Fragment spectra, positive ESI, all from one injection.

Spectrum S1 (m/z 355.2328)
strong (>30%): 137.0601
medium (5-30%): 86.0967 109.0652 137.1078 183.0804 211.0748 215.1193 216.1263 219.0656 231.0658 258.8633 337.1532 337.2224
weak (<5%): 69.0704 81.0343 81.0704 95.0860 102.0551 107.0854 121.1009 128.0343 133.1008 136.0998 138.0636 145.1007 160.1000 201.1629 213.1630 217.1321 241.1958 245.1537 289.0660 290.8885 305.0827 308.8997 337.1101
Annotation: Formula candidates: C16H35O8+ 0.60. The first would be C16H34O8 as [M+H]+. Under C16H35O8+: main product ions: 337.2224 C16H33O7+, 137.0601 C8H9O2+, 109.0652 C7H9O+, 81.0704 C6H9+. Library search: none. RT = 680 s

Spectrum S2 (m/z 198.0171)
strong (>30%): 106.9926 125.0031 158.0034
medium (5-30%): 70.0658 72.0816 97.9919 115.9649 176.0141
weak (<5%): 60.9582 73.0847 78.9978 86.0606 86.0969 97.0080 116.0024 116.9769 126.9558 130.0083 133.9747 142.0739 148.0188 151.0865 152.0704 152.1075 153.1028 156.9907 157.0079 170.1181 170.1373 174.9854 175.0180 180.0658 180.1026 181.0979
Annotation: Formula: undetermined. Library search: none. RT = 677 s

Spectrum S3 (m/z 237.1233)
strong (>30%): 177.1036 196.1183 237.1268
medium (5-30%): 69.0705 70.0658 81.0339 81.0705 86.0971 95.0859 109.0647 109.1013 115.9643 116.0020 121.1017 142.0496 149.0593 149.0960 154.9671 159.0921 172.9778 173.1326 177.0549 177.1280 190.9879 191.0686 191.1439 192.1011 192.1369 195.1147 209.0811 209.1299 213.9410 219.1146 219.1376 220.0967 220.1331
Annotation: Mass differences fit H2O to 219.1146, CO to 209.1299, C2H2O to 195.1147, C2H4O2 to 177.1036. Small ions: 159.0921 C10H11N2+, 121.1017 C9H13+, 109.1013 C8H13+, 95.0859 C7H11+, 86.0971 C5H12N+, 81.0705 C6H9+, 81.0339 C5H5O+, 70.0658 C4H8N+, 69.0705 C5H9+. Formula: undetermined. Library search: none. RT = 680 s

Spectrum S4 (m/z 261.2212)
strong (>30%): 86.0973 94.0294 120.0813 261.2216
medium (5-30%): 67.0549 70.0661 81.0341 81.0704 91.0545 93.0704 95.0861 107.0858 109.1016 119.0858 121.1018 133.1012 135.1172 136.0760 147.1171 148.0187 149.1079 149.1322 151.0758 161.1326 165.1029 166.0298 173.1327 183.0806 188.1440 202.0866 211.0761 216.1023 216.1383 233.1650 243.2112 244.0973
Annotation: Mass differences fit H2O to 243.2112. Small ions: 173.1327 C13H17+, 161.1326 C12H17+, 147.1171 C11H15+, 135.1172 C10H15+, 133.1012 C10H13+, 121.1018 C9H13+, 119.0858 C9H11+, 109.1016 C8H13+, 107.0858 C8H11+, 95.0861 C7H11+, 93.0704 C7H9+, 91.0545 C7H7+, 81.0704 C6H9+, 81.0341 C5H5O+, 67.0549 C5H7+. Formula: undetermined. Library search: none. RT = 678 s

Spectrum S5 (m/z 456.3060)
strong (>30%): 86.0972 [C5H12N+]
medium (5-30%): 161.1334 [C12H17+] 184.1338 [C10H18NO2+] 212.1294 [C11H18NO3+] 245.1856 309.1788
weak (<5%): 81.0341 146.8627 156.0331 310.6612 352.3777 410.1604 427.0034
Annotation: C23H42N3O6+; most likely C23H41N3O6 as [M+H]+. No structure assigned. This ion alone may not settle the call. RT = 680 s

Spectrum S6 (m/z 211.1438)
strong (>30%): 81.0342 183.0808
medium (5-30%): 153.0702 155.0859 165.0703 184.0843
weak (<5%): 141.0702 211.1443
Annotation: C11H19N2O2+; most likely C11H18N2O2 as [M+H]+. No structure assigned. Some main peaks are unassigned, so the spectrum may be mixed. RT = 680 s

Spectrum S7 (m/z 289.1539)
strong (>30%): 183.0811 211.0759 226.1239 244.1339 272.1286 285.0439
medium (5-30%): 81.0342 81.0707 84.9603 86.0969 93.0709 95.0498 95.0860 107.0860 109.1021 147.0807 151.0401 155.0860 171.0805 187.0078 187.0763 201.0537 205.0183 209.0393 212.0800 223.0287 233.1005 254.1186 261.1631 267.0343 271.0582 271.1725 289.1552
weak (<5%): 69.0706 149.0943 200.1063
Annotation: Mass differences fit NH3 to 272.1286, CH3NO to 244.1339. Small ions: 155.0860 C12H11+, 147.0807 C10H11O+, 109.1021 C8H13+, 107.0860 C8H11+, 95.0860 C7H11+, 95.0498 C6H7O+, 86.0969 C5H12N+, 81.0707 C6H9+, 81.0342 C5H5O+. Formula: undetermined. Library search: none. RT = 679 s

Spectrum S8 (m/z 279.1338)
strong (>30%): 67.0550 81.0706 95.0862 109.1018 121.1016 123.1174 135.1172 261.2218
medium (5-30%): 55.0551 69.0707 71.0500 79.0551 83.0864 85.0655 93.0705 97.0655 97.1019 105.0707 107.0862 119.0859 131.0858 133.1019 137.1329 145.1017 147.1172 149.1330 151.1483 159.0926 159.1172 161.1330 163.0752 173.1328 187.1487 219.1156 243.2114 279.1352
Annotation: Formula candidates: C14H19N2O4+ 0.53. The first would be C14H18N2O4 as [M+H]+. Under C14H19N2O4+: fragments: 173.1328 C13H17+, 163.0752 C10H11O2+, 161.1330 C12H17+, 159.1172 C12H15+, 159.0926 C10H11N2+, 151.1483 C11H19+, 149.1330 C11H17+, 147.1172 C11H15+, 145.1017 C11H13+, 137.1329 C10H17+, 135.1172 C10H15+, 133.1019 C10H13+, 131.0858 C10H11+, 123.1174 C9H15+, 121.1016 C9H13+, 119.0859 C9H11+, 109.1018 C8H13+, 107.0862 C8H11+, 105.0707 C8H9+, 97.1019 C7H13+, 97.0655 C6H9O+, 95.0862 C7H11+, 93.0705 C7H9+, 85.0655 C5H9O+, 83.0864 C6H11+, 81.0706 C6H9+, 79.0551 C6H7+, 71.0500 C4H7O+, 69.0707 C5H9+, 67.0550 C5H7+, 55.0551 C4H7+. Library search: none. RT = 678 s

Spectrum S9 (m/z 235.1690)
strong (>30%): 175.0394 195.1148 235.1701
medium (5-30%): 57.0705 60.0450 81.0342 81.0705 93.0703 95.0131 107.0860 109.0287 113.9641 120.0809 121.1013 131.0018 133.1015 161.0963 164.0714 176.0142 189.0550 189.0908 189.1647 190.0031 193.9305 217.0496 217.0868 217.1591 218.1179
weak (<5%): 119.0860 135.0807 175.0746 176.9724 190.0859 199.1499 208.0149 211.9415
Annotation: C15H23O2+; most likely C15H22O2 as [M+H]+. No structure assigned. Some main peaks are unassigned, so the spectrum may be mixed. RT = 679 s

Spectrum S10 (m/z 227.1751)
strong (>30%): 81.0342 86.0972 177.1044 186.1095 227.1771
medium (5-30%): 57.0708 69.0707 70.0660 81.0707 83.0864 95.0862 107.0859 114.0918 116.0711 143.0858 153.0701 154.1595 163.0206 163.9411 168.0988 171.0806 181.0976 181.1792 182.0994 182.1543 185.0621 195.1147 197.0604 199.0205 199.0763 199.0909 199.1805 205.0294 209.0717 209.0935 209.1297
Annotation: Best ion formula, uncertain: C12H23N2O2+. RT = 678 s

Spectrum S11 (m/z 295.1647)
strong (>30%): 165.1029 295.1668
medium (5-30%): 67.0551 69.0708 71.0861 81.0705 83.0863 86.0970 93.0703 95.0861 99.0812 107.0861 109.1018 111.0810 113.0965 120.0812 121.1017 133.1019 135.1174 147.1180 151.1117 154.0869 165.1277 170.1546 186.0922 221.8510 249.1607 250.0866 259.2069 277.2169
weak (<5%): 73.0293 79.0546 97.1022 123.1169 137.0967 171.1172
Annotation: Formula candidates: C15H23N2O4+ 0.85. The first would be C15H22N2O4 as [M+H]+. Under C15H23N2O4+: peaks explained: 249.1607 C14H21N2O2+, 186.0922 C12H12NO+, 171.1172 C13H15+, 170.1546 C10H20NO+, 165.1277 C11H17O+, 165.1029 C9H13N2O+, 154.0869 C8H12NO2+, 151.1117 C10H15O+, 147.1180 C11H15+, 137.0967 C9H13O+, 135.1174 C10H15+, 133.1019 C10H13+, 123.1169 C9H15+, 121.1017 C9H13+, 120.0812 C8H10N+, 113.0965 C7H13O+, 111.0810 C7H11O+, 109.1018 C8H13+, 107.0861 C8H11+, 99.0812 C6H11O+, 97.1022 C7H13+, 95.0861 C7H11+, 93.0703 C7H9+, 86.0970 C5H12N+, 83.0863 C6H11+, 81.0705 C6H9+, 79.0546 C6H7+, 73.0293 C3H5O2+, 71.0861 C5H11+, 69.0708 C5H9+, 67.0551 C5H7+. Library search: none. RT = 679 s

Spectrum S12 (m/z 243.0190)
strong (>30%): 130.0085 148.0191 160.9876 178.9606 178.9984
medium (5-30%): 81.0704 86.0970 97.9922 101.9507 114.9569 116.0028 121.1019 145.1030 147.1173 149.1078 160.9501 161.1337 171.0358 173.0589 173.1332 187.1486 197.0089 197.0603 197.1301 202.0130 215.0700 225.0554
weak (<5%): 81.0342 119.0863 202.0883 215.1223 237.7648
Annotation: Formula: undetermined. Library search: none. RT = 677 s

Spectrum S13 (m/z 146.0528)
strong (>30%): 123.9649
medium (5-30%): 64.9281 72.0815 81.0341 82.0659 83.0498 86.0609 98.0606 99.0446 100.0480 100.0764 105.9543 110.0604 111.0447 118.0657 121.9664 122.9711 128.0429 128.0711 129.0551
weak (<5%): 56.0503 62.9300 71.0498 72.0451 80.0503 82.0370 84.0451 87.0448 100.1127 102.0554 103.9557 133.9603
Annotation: Best ion formula, uncertain: C6H9O4+. The selected precursor is its M+1 isotope peak. RT = 679 s

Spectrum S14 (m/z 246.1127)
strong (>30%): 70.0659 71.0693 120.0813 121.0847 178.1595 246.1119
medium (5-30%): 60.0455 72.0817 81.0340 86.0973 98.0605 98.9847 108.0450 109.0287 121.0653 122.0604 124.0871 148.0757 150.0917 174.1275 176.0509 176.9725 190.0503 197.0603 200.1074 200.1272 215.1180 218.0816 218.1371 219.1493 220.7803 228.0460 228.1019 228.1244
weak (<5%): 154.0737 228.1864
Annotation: Best ion formula, uncertain: C14H16NO3+. RT = 679 s

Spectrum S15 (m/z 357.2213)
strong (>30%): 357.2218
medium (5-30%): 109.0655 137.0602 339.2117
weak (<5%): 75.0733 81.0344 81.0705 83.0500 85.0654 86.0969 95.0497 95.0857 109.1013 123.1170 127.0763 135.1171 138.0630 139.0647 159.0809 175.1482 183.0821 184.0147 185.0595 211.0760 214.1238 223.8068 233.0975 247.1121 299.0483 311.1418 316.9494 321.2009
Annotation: Mass differences fit H2O to 339.2117, 2 H2O to 321.2009. Small ions: 135.1171 C10H15+, 127.0763 C7H11O2+, 123.1170 C9H15+, 109.1013 C8H13+, 109.0655 C7H9O+, 95.0857 C7H11+, 95.0497 C6H7O+, 86.0969 C5H12N+, 85.0654 C5H9O+, 83.0500 C5H7O+, 81.0705 C6H9+, 81.0344 C5H5O+. Formula: undetermined. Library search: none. RT = 678 s

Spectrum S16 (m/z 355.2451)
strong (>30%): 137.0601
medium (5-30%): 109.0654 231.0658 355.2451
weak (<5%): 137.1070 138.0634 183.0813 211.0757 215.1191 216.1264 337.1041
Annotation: Small ions: 109.0654 C7H9O+. Formula: undetermined. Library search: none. RT = 677 s

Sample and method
Source given for the study: cereal vinegar sediment (food)
Mass spectrometer: Q Exactive HF-X
Study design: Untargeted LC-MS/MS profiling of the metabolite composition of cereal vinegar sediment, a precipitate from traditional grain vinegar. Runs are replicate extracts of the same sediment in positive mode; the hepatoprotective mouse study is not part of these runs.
Run details: method: positive mode, HSS T3, Q Exactive HF-X; material: cereal vinegar sediment; extract: 80% methanol
Data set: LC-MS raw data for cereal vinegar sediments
